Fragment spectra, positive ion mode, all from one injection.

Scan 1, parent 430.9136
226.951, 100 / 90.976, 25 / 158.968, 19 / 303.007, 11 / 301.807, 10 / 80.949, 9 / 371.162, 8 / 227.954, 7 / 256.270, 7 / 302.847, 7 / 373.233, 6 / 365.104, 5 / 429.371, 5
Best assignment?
Likely inorganic or metal-containing ion. Retention 7.4 min.

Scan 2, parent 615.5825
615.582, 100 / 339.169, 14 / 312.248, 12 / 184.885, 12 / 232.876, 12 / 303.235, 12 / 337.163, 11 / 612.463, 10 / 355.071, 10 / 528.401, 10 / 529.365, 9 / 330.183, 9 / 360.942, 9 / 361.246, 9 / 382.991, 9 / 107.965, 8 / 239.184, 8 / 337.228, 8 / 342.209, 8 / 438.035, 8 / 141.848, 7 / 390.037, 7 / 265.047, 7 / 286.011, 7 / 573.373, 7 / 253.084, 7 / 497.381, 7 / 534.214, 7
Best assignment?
Best ion formula, uncertain: C38H76N2NaO2+. This ion alone may not settle the call. Retention 6.3 min.

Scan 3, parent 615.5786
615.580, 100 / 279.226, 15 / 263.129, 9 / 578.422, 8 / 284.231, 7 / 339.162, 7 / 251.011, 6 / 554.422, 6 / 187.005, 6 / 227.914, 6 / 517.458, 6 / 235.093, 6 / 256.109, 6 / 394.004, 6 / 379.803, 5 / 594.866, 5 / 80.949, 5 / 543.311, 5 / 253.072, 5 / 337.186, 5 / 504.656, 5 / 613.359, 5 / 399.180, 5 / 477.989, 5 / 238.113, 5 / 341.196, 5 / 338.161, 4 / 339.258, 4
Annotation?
Best ion formula, uncertain: C38H76N2NaO2+. This ion alone may not settle the call. Retention 6.3 min.

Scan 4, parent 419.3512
419.354, 100 [C27H47O3+ precursor] / 153.055, 83 [C8H9O3+] / 80.948, 10 / 380.725, 6 / 154.056, 6 / 417.268, 6 / 417.316, 6 / 141.059, 5 / 236.924, 5 / 190.903, 5 / 90.978, 5 / 225.039, 5 / 95.087, 4 / 106.966, 4 / 398.692, 4 / 196.094, 4 / 125.056, 3 / 402.987, 3
Annotation?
Likely formula C27H46O3 ([M+H]+, ion C27H47O3+). This scan alone may not settle the call. Retention 6.4 min.
Structure candidates for C27H46O3 [M+H]+, most likely first: 7% CCCCCCCCCCCCCCCCCCCCC1=CC(=O)C=C(OC)C1=O (in silico); 3% COc1c(O)cc(O)cc1CCC(C)CCCC(C)CCCC(C)CCC=C(C)C; 90% something else

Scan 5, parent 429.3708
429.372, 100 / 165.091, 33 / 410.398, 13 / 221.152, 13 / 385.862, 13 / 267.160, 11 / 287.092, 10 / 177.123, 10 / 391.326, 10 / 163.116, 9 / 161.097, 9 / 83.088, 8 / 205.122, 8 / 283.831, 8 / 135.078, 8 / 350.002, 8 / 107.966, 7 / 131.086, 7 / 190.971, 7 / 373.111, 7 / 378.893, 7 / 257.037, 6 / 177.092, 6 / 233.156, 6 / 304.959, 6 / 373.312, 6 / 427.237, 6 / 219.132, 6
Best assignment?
Composition C29H49O2+; not identified further. This scan alone may not settle the call. Retention 6.5 min.

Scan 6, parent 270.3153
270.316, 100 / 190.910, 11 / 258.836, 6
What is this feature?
Best ion formula, uncertain: C18H40N+. This scan alone may not settle the call. Retention 6.8 min.

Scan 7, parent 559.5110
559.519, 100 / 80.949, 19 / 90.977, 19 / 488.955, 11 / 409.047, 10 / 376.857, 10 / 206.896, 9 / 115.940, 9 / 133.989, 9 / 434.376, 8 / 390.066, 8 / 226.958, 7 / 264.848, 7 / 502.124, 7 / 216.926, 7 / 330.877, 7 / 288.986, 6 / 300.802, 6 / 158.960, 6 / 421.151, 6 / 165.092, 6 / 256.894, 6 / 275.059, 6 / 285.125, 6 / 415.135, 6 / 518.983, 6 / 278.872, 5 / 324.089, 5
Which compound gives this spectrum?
Composition C34H68N2NaO2+; not identified further. This ion alone may not settle the call. Retention 7.0 min.

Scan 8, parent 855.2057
855.208, 100 [C42H40NaO18+ precursor] / 371.101, 18 [C25H16NaO2+] / 355.073, 14 / 372.111, 13 / 853.218, 10 / 266.998, 8 [C7H7O11+] / 356.074, 7 / 360.038, 7 / 430.089, 6 / 285.009, 6 [C7H9O12+] / 852.246, 6 / 225.043, 6 / 226.048, 6 / 429.086, 6 / 813.547, 6 / 843.444, 6 / 258.818, 5 / 373.096, 5 / 579.130, 5 / 358.076, 5 / 851.238, 5 / 687.427, 5 / 444.146, 5 / 445.118, 4 / 446.117, 4 / 570.108, 4 / 430.055, 4 / 281.095, 4
Best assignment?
Best ion formula, uncertain: C42H40NaO18+. This scan alone may not settle the call. Retention 6.8 min.

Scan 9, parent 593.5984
310.309, 100 [C20H40NO+] / 593.600, 61 [C38H77N2O2+ precursor] / 328.347, 42 / 327.339, 33 [C20H43N2O+] / 309.324, 27 [C20H41N2+] / 591.452, 18 / 311.317, 17 / 335.182, 16 / 591.397, 16 / 317.197, 15 / 291.216, 14 / 337.092, 13 / 337.235, 12 / 177.012, 11 / 463.951, 11 / 550.921, 10 / 574.489, 10 / 334.811, 10 / 237.967, 10 / 469.349, 10 / 235.235, 9 / 397.332, 9 / 577.489, 9 / 121.029, 9 / 351.945, 9 / 457.233, 9 / 296.229, 9 / 537.422, 9
Annotation?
Tentatively CCCCCCCCCCCCCCCCCC(=O)NCCNC(=O)CCCCCCCCCCCCCCCCC or a related isomer (C38H76N2O2, [M+H]+). Retention 6.3 min.
Structure candidates for C38H76N2O2 [M+H]+, most likely first: 54% CCCCCCCCCCCCCCCCCC(=O)NCCNC(=O)CCCCCCCCCCCCCCCCC; 46% something else

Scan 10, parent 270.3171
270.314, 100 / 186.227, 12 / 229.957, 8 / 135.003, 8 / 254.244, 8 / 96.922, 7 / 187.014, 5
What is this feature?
Best ion formula, uncertain: C18H40N+. This scan alone may not settle the call. Retention 6.8 min.

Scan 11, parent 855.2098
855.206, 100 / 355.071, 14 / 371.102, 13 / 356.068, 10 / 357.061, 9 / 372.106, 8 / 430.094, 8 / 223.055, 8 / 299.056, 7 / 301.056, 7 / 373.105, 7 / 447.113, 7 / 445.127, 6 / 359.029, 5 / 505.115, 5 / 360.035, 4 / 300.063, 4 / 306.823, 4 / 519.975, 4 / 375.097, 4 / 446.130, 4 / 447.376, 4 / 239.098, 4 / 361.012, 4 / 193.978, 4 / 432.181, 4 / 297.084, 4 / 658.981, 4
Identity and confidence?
Likely siloxane background ion. This scan alone may not settle the call. Retention 6.8 min.

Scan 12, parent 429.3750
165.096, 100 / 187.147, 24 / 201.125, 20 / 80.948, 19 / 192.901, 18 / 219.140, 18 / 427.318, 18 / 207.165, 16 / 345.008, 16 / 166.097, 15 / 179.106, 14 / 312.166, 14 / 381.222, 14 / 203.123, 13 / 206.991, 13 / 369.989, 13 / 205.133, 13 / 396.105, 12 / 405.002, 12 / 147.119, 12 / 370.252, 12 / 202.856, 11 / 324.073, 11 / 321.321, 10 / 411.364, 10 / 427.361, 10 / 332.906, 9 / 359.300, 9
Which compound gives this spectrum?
Composition C29H49O2+; not identified further. This scan alone may not settle the call. Retention 6.5 min.

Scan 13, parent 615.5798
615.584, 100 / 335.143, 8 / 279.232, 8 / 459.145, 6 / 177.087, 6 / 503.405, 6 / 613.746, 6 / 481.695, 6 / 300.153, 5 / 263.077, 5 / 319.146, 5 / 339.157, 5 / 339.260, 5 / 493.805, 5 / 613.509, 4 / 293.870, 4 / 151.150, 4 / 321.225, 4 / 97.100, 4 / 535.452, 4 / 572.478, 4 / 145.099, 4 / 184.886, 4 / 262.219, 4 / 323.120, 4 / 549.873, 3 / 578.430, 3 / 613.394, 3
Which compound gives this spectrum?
Best ion formula, uncertain: C38H76N2NaO2+. This ion alone may not settle the call. Retention 6.3 min.

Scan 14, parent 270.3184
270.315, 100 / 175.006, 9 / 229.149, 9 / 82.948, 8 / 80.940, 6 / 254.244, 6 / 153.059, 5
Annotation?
Best ion formula, uncertain: C18H40N+. This scan alone may not settle the call. Retention 7.3 min.

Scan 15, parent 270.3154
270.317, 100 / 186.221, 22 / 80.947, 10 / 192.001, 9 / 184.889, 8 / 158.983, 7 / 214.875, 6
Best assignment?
Best ion formula, uncertain: C18H40N+. Retention 6.8 min.

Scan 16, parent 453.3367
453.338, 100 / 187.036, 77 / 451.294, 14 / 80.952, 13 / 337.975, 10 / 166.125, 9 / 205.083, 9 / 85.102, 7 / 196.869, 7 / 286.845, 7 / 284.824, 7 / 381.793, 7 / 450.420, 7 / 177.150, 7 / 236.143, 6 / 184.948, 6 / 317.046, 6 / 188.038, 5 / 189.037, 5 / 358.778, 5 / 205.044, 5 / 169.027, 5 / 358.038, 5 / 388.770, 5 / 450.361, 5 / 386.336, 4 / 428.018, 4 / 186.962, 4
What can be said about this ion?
Best ion formula, uncertain: C30H45O3+. This scan alone may not settle the call. Some main peaks are unassigned, so the spectrum may be mixed. Retention 6.6 min.

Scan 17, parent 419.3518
419.352, 100 [C27H47O3+ precursor] / 153.054, 31 [C8H9O3+] / 80.948, 8 / 154.057, 4 / 93.071, 4 [C7H9+] / 242.856, 4 / 253.123, 3 / 191.029, 3 / 279.206, 3 / 253.015, 3 / 360.697, 3 / 90.978, 2 / 167.075, 2 / 208.991, 2 / 417.108, 2 / 417.135, 2 / 141.052, 2 [C7H9O3+] / 377.228, 2 / 276.877, 2 / 188.909, 2 / 359.128, 2 / 271.986, 2 / 260.328, 2 / 218.917, 2 / 254.830, 2 / 417.201, 2
Best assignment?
Best ion formula, uncertain: C27H47O3+. Retention 6.5 min.

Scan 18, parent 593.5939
310.309, 100 [C20H40NO+] / 593.593, 85 [C38H77N2O2+ precursor] / 327.338, 63 [C20H43N2O+] / 309.322, 42 [C20H41N2+] / 100.084, 13 / 328.351, 12 / 312.319, 12 / 543.464, 11 / 206.161, 10 / 342.772, 10 / 243.122, 10 / 192.945, 9 / 508.950, 9 / 264.851, 9 / 575.578, 9 / 254.831, 9 / 575.461, 8 / 298.248, 8 / 300.301, 8 / 343.774, 8 / 381.334, 7 / 363.094, 7 / 458.968, 7 / 281.245, 7 [C18H33O2+] / 418.698, 7 / 356.364, 7 / 408.104, 7 / 277.214, 6 [C18H29O2+]
What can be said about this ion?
Best ion formula, uncertain: C38H77N2O2+. Retention 6.3 min.
Structure candidates for C38H76N2O2 [M+H]+, most likely first: 40% CCCCCCCCCCCCCCCCCC(=O)NCCNC(=O)CCCCCCCCCCCCCCCCC; 60% something else

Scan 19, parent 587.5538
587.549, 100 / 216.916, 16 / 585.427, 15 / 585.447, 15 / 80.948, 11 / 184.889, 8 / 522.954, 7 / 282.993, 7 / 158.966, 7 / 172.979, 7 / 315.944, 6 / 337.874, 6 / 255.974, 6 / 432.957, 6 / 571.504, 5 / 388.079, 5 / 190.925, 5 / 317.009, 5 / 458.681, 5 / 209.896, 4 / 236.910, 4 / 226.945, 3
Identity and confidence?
Composition C36H72N2NaO2+; not identified further. This ion alone may not settle the call. Retention 7.4 min.

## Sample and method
Species: Homo sapiens
Acquired on: maXis
Study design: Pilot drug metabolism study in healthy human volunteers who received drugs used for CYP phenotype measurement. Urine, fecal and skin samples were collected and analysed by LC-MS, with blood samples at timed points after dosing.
Title: DrugMetabolism
